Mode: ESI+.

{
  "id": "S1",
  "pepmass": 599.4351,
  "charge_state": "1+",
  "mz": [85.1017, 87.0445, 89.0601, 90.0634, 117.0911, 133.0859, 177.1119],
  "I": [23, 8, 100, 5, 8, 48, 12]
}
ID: [M+H]+ of C30H62O11; a weak lead is CCCCCCCCCCOCCOCCOCCOCCOCCOCCOCCOCCOCCOCCO or something close to it. Class: Organooxygen compounds. Estimated probability 0.58. Observed at 5.2 min.
Possible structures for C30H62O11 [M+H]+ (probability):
CCCCCCCCCCOCCOCCOCCOCCOCCOCCOCCOCCOCCOCCO: 0.58
CCCCCCC(CCC)OCCOCCOCCOCCOCCOCCOCCOCCOCCOCCO: 0.03
none of these: 0.39

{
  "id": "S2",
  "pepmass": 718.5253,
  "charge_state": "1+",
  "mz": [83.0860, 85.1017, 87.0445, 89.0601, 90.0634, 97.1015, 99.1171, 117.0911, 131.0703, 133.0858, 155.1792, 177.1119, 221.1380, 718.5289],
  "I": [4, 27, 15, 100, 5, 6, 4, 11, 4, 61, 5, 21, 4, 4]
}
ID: Fragments with one fitting formula: 117.0911 C6H13O2+, 97.1015 C7H13+, 89.0601 C4H9O2+, 87.0445 C4H7O2+, 85.1017 C6H13+. Often a marker: 89.0601 (polyethylene glycol unit); isomers are possible. Observed at 5.3 min.

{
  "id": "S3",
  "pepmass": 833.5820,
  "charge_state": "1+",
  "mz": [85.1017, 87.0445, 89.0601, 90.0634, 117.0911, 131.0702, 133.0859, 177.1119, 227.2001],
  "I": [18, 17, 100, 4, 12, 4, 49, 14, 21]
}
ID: [M+H]+ of C41H84O16; a weak lead is CCCCCCCCCCCOCCOCCOCCOCCOCCOCCOCCOCCOCCOCCOCCOCCOCCOCCOCCO or something close to it. Class: Organooxygen compounds. Estimated probability 0.51. Observed at 5.3 min.
Possible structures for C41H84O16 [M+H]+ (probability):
CCCCCCCCCCCOCCOCCOCCOCCOCCOCCOCCOCCOCCOCCOCCOCCOCCOCCOCCO: 0.34
none of these: 0.66

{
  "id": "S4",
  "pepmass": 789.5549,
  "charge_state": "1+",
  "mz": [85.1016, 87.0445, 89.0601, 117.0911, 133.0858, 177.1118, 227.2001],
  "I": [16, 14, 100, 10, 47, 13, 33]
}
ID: Tentative composition C39H81O15+. Class: Organooxygen compounds. Estimated probability 0.58. Observed at 5.3 min.
Possible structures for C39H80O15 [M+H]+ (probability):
CCCCCCCCCCCOCCOCCOCCOCCOCCOCCOCCOCCOCCOCCOCCOCCOCCOCCO: 0.41
none of these: 0.59

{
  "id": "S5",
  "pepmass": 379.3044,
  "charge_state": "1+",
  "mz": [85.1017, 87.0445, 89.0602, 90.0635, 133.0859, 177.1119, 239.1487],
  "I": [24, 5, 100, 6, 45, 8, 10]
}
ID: [M+H]+ of C20H42O6; a weak lead is 2-[2-[2-[2-(2-decoxyethoxy)ethoxy]ethoxy]ethoxy]ethanol, CCCCCCCCCCOCCOCCOCCOCCOCCO or something close to it. Class: Organooxygen compounds. Estimated probability 0.64. Observed at 5.4 min.
Possible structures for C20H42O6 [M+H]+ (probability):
2-[2-[2-[2-(2-decoxyethoxy)ethoxy]ethoxy]ethoxy]ethanol, CCCCCCCCCCOCCOCCOCCOCCOCCO: 0.64
CCCCCCC(C)CCOCCOCCOCCOCCOCCO: 0.06
none of these: 0.30

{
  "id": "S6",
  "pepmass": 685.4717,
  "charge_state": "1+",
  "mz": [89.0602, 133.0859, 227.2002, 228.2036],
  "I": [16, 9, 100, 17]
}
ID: [M+H]+ of C34H68O13; probably CCCCCCCCCCCC(=O)OCCOCCOCCOCCOCCOCCOCCOCCOCCOCCOCCO or a near isomer. Class: Fatty Acyls. Estimated probability 0.74. Observed at 5.4 min.
Possible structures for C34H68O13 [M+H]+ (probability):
CCCCCCCCCCCC(=O)OCCOCCOCCOCCOCCOCCOCCOCCOCCOCCOCCO: 0.74
none of these: 0.26

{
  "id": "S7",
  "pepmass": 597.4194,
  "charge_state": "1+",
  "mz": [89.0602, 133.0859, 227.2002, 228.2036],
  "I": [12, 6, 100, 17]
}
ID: [M+H]+ of C30H60O11; probably CCCCCCCCCCCC(=O)OCCOCCOCCOCCOCCOCCOCCOCCOCCO or a near isomer. Class: Fatty Acyls. Estimated probability 0.70. Observed at 5.4 min.
Possible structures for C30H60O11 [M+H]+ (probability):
CCCCCCCCCCCC(=O)OCCOCCOCCOCCOCCOCCOCCOCCOCCO: 0.70
none of these: 0.30

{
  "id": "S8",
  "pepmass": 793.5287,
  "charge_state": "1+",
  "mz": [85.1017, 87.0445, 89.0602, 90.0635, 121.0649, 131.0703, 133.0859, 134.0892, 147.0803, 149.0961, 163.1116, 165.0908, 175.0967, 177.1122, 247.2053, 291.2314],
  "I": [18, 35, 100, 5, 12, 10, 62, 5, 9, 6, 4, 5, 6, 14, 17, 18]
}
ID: [M+H]+ of C41H76O14; a weak lead is CCCCCCCCCc1ccc(OCCOCCOCCOCCOCCOCCOCCOCCOCCOCCOCCOCCOCCO)cc1 or something close to it. Estimated probability 0.52. Observed at 5.4 min.
Possible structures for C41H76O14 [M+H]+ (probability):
CCCCCCCCCc1ccc(OCCOCCOCCOCCOCCOCCOCCOCCOCCOCCOCCOCCOCCO)cc1: 0.31
CCC(C)CCC(CC)c1ccc(OCCOCCOCCOCCOCCOCCOCCOCCOCCOCCOCCOCCOCCO)cc1: 0.05
CCCCCCC(C)(C)c1ccc(OCCOCCOCCOCCOCCOCCOCCOCCOCCOCCOCCOCCOCCO)cc1: 0.03
none of these: 0.61

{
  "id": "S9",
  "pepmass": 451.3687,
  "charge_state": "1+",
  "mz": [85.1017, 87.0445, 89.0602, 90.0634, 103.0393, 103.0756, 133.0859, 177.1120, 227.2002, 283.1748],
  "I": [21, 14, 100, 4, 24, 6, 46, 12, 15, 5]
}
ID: Fragments with one fitting formula: 103.0756 C5H11O2+, 103.0393 C4H7O3+, 89.0602 C4H9O2+, 87.0445 C4H7O2+, 85.1017 C6H13+. Often a marker: 89.0602 (polyethylene glycol unit); isomers are possible. Observed at 5.4 min.

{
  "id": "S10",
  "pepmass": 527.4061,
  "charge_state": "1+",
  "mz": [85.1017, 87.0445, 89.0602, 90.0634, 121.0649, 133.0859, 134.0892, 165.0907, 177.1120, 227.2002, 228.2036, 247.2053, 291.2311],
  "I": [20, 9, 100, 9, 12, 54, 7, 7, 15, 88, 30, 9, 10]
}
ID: Candidate ion formulas, none certain: C29H55N2O6+ (80% of fragment height). Fragments with one fitting formula: 121.0649 C8H9O+, 89.0602 C4H9O2+, 87.0445 C4H7O2+, 85.1017 C6H13+. Often a marker: 89.0602 (polyethylene glycol unit); isomers are possible. Observed at 5.4 min.

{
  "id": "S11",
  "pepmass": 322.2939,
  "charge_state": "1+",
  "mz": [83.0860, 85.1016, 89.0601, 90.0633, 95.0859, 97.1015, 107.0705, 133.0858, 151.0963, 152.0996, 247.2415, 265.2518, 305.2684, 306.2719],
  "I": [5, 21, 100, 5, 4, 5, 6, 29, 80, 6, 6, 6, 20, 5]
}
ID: [M+NH4]+ of C17H36O4; a weak lead is 2-[2-(2-undecoxyethoxy)ethoxy]ethanol, CCCCCCCCCCCOCCOCCOCCO or something close to it. Class: Organooxygen compounds. Estimated probability 0.67. Observed at 5.4 min.
Possible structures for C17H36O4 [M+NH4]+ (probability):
2-[2-(2-undecoxyethoxy)ethoxy]ethanol, CCCCCCCCCCCOCCOCCOCCO: 0.67
2-[2-[2-(9-methyldecoxy)ethoxy]ethoxy]ethanol, CC(C)CCCCCCCCOCCOCCOCCO: 0.07
none of these: 0.26

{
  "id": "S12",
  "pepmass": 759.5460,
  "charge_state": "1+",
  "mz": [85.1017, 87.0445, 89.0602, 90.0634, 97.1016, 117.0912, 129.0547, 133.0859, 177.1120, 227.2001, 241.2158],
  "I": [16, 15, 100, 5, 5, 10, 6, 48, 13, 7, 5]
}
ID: Tentative composition C38H79O14+. Class: Organooxygen compounds. Estimated probability 0.81. Observed at 5.5 min.

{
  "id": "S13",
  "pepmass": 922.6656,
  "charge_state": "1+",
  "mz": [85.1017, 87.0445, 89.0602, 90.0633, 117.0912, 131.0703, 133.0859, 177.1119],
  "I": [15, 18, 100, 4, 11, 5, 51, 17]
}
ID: C45H96NO17+; most likely C45H92O17 as [M+NH4]+. No structure assigned. Class: Organooxygen compounds. Estimated probability 0.86. Observed at 5.6 min.
Possible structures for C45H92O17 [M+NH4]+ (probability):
CCCCCCCCCCCCCOCCOCCOCCOCCOCCOCCOCCOCCOCCOCCOCCOCCOCCOCCOCCOCCO: 0.41
CC(C)CCCCCCCCCCOCCOCCOCCOCCOCCOCCOCCOCCOCCOCCOCCOCCOCCOCCOCCOCCO: 0.03
none of these: 0.56

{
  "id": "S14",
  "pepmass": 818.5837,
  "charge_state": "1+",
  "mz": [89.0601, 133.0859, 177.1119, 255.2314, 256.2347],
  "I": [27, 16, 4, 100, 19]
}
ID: [M+NH4]+ of C40H80O15; probably CCCCCCCCCCCCCC(=O)OCCOCCOCCOCCOCCOCCOCCOCCOCCOCCOCCOCCOCCO or a near isomer. Class: Fatty Acyls. Estimated probability 0.78. Observed at 5.6 min.
Possible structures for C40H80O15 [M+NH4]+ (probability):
CCCCCCCCCCCCCC(=O)OCCOCCOCCOCCOCCOCCOCCOCCOCCOCCOCCOCCOCCO: 0.78
none of these: 0.22

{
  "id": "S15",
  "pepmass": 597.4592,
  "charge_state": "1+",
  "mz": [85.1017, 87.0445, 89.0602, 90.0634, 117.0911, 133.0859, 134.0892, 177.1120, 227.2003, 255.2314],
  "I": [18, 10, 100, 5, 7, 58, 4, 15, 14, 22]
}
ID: Candidate ion formulas, none certain: C30H66N2O7P+ (91% of fragment height); C31H65O10+ (88% of fragment height). Fragments with one fitting formula: 117.0911 C6H13O2+, 89.0602 C4H9O2+, 87.0445 C4H7O2+, 85.1017 C6H13+. Often a marker: 89.0602 (polyethylene glycol unit); isomers are possible. Observed at 5.6 min.

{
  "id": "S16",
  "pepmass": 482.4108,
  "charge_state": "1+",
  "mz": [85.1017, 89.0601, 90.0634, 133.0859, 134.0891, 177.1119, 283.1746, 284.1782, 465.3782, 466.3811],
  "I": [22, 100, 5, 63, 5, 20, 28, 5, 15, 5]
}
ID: Fragments with one fitting formula: 89.0601 C4H9O2+, 85.1017 C6H13+. Often a marker: 89.0601 (polyethylene glycol unit); isomers are possible. Observed at 5.6 min.

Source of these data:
Source given for the study: environmental samples
MS platform: Q Exactive
Setting: roommates apartment
Extract: 50% ethanol swab
Material: surface swab
Title: MS Human Habitat Group 4
